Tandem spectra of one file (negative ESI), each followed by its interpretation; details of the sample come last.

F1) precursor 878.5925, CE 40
78.957 [0.28] 168.042 [0.09] [C4H11NO4P-] 185.100 [0.01] 224.070 [0.06] 281.022 [0.02] 283.267 [0.77] 327.233 [1.00] [C22H31O2-] 477.334 [0.02] 490.332 [0.02] 507.363 [0.02] 508.340 [0.14] [C25H51NO7P-] 517.387 [0.02] 534.299 [0.02] 546.981 [0.02] 818.572 [0.69] [C47H81NO8P- loss of C2H4O2]
Call: A weak lead: PC 40:6, C48H84NO8P, [M+HCOO]-. RT 7.9 min.

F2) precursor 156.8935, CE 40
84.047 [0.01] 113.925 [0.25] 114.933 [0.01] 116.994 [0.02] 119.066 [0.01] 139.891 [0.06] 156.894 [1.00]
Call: Reads as inorganic or metal-containing ion. RT 7.7 min.

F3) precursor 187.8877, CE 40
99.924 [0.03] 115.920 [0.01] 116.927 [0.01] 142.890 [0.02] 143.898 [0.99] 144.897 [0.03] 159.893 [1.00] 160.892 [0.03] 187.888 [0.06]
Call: Reads as inorganic or metal-containing ion. RT 7.8 min.

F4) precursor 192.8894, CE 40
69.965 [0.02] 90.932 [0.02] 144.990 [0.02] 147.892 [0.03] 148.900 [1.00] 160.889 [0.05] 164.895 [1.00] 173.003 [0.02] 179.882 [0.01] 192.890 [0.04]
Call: Reads as inorganic or metal-containing ion. RT 7.8 min.

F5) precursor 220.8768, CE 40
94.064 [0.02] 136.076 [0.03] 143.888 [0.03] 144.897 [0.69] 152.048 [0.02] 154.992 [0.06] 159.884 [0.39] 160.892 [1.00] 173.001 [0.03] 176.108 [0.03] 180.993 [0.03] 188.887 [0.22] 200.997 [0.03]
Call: Reads as inorganic or metal-containing ion. RT 7.7 min.

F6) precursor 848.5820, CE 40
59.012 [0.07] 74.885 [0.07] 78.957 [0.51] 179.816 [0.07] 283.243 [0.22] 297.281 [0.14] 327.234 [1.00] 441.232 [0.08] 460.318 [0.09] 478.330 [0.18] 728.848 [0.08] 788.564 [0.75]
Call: Ion C48H83NO9P-, likely [M+HCOO]- of C47H82NO7P; structure open. RT 7.6 min.

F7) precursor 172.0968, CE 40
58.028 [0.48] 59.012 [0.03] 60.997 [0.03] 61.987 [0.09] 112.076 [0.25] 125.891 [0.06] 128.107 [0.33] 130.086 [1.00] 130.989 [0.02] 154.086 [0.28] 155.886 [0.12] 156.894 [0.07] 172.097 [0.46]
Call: Best ion formula, uncertain: C8H14NO3-. RT 7.6 min.

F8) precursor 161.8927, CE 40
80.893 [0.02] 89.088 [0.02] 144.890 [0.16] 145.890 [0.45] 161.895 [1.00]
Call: Reads as inorganic or metal-containing ion. The spectrum may be mixed. RT 7.7 min.

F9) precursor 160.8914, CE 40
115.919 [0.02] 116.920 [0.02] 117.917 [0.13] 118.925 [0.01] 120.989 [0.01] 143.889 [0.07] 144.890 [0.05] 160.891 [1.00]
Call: Reads as inorganic or metal-containing ion. RT 7.7 min.

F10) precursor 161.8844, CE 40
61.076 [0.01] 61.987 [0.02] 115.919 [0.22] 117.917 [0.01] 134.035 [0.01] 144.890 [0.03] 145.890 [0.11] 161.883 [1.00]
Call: Reads as inorganic or metal-containing ion. The spectrum may be mixed. RT 7.6 min.

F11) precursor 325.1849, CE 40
79.956 [0.01] 119.049 [0.01] 170.003 [0.01] 183.011 [0.42] [C8H7O3S-] 184.019 [0.02] 197.027 [0.10] [C9H9O3S-] 198.035 [0.01] 216.010 [0.01] 225.059 [0.01] 226.810 [0.01] 230.025 [0.01] 239.075 [0.01] 261.224 [0.01] 264.990 [0.01] 325.185 [1.00] [C18H29O3S- precursor]
Call: [M-H]- of C18H30O3S; a weak lead is 4-dodecan-6-ylbenzenesulfonic acid, CCCCCCC(CCCCC)c1ccc(S(=O)(=O)O)cc1 or something close to it. Class: Benzene and substituted derivatives. RT 7.6 min.
Possible structures for C18H30O3S [M-H]- (probability): 4-dodecan-3-ylbenzenesulfonic acid, CCCCCCCCCC(CC)c1ccc(S(=O)(=O)O)cc1: 30% | 4-dodecan-2-ylbenzenesulfonic acid, CCCCCCCCCCC(C)c1ccc(S(=O)(=O)O)cc1: 9% | 4-dodecan-6-ylbenzenesulfonic acid, CCCCCCC(CCCCC)c1ccc(S(=O)(=O)O)cc1: 3% | 4-(4,6,8-trimethylnonan-3-yl)benzenesulfonic acid, CCC(c1ccc(S(=O)(=O)O)cc1)C(C)CC(C)CC(C)C: 3% | none of these: 55%

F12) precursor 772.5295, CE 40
78.958 [0.77] 140.011 [0.22] [C2H7NO4P-] 172.881 [0.20] 281.227 [0.52] [C21H29-] 325.218 [0.28] [C22H29O2-] 327.233 [1.00] [C22H31O2-] 473.129 [0.22] 520.471 [0.23] 772.529 [0.71] [C45H75NO7P- precursor]
Call: Likely the lipid PE O-40:8 (C45H76NO7P, [M-H]-). RT 8.0 min.

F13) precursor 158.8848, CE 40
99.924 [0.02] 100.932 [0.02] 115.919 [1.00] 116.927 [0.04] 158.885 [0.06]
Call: Reads as inorganic or metal-containing ion. The spectrum may be mixed. RT 8.0 min.

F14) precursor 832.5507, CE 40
59.012 [0.08] 78.958 [0.34] 90.870 [0.06] 114.106 [0.06] 242.798 [0.07] 283.243 [0.20] [C21H31-] 287.915 [0.07] 327.234 [1.00] 395.459 [0.06] 409.338 [0.06] 431.740 [0.06] 504.309 [0.08] [C25H47NO7P-] 522.321 [0.19] 607.325 [0.07] 615.707 [0.07] 775.127 [0.07] 776.072 [0.07] 832.551 [0.53] [C47H79NO9P- precursor]
Call: Likely the lipid PE O-40:8 (C45H76NO7P, [M+CH3COO]-). Another ion of the same compound would help confirm this. RT 7.8 min.

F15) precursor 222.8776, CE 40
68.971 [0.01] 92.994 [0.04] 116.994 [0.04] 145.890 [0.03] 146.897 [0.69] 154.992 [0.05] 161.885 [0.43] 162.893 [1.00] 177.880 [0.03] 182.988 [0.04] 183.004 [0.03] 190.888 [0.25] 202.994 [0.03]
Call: Reads as inorganic or metal-containing ion. RT 7.8 min.

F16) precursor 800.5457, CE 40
78.957 [0.15] 187.041 [0.05] [C11H7O3-] 279.233 [1.00] [C18H31O2-] 283.264 [0.32] [C18H35O2-] 303.246 [0.07] 305.248 [0.07] [C20H33O2-] 327.232 [0.06] 374.178 [0.06] 392.317 [0.07] [C24H42NO3-] 800.545 [0.42] [C43H79NO10P- precursor]
Call: A weak lead: PS 37:2, C43H80NO10P, [M-H]-. RT 7.6 min.

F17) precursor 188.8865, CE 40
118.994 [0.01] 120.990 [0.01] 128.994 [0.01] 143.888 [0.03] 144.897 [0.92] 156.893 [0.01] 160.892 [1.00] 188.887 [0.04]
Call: Reads as inorganic or metal-containing ion. RT 7.8 min.

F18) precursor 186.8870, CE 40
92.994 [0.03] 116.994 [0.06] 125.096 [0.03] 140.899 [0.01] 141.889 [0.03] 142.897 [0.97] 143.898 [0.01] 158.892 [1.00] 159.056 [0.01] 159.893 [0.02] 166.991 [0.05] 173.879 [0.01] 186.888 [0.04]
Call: Reads as inorganic or metal-containing ion. RT 7.7 min.

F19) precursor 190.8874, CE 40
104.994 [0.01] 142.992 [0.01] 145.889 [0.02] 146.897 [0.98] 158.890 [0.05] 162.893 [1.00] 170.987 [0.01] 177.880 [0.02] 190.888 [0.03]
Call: Reads as inorganic or metal-containing ion. RT 7.7 min.

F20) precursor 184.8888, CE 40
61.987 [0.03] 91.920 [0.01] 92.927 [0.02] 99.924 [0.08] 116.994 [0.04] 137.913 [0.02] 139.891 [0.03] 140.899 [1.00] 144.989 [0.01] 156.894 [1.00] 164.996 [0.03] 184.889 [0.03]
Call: Reads as inorganic or metal-containing ion. RT 7.6 min.

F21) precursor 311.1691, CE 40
50.058 [0.01] 79.956 [0.01] 97.019 [0.01] 119.049 [0.01] 159.005 [0.01] 170.003 [0.01] 178.991 [0.01] 183.011 [0.48] [C8H7O3S-] 184.019 [0.02] 197.027 [0.04] [C9H9O3S-] 202.992 [0.01] 216.009 [0.02] 222.999 [0.01] 225.058 [0.01] 239.076 [0.01] 250.994 [0.02] 271.001 [0.01] 290.985 [0.01] 304.929 [0.01] 311.169 [1.00] [C17H27O3S- precursor]
Call: Ion C17H27O3S-, likely [M-H]- of C17H28O3S; structure open. This spectrum alone may not be enough to confirm it. RT 8.0 min.
Possible structures for C17H28O3S [M-H]- (probability): 4-undecan-3-ylbenzenesulfonic acid, CCCCCCCCC(CC)c1ccc(S(=O)(=O)O)cc1: 9% | 4-undecan-6-ylbenzenesulfonic acid, CCCCCC(CCCCC)c1ccc(S(=O)(=O)O)cc1: 8% | C11-LAS, CCCCCCC(CCCC)c1ccc(S(=O)(=O)O)cc1: 5% | 4-undecan-2-ylbenzenesulfonic acid, CCCCCCCCCC(C)c1ccc(S(=O)(=O)O)cc1: 5% | none of these: 73%

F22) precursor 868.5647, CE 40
60.917 [0.13] 78.958 [0.29] 283.265 [0.66] [C18H35O2-] 327.234 [1.00] 508.341 [0.22] 818.577 [0.69]
Call: Likely the lipid PC 40:6 (C48H84NO8P, [M+Cl]-). RT 7.7 min.

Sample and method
Sample origin: Mus musculus
Acquired on: Thermo Q Exactive Plus Orbitrap
Study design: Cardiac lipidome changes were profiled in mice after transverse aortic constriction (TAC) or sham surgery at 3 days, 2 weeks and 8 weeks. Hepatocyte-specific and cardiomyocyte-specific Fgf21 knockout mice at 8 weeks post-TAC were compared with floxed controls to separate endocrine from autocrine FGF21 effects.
Sample metadata: time: 8 weeks post-surgery; method: negative ion mode, reversed phase C18; material: heart; genotype: hepatocyte-specific Fgf21 knockout (Alb-Cre); treatment: transverse aortic constriction
Dataset: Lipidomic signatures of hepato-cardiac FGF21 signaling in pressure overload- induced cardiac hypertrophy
